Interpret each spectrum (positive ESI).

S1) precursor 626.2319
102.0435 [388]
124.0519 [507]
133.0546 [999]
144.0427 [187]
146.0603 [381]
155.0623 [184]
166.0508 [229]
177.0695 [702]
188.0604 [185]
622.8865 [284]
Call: No formula scored well. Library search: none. RT 6.8 min.

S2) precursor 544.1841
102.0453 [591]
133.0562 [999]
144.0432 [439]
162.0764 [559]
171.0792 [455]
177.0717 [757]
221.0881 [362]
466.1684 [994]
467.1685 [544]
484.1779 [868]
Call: No formula scored well. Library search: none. RT 6.9 min.

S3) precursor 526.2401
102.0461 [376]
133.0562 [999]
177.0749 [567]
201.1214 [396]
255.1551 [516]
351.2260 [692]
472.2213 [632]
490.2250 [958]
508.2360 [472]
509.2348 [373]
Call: No formula scored well. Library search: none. RT 6.9 min.

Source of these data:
Species: Homo sapiens
Mass spectrometer: maXis
Preparation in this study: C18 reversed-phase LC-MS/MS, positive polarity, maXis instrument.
Material: stool
Method: C18 LC-MS/MS, positive mode, maXis
Clinical group: inflammatory bowel disease
Project: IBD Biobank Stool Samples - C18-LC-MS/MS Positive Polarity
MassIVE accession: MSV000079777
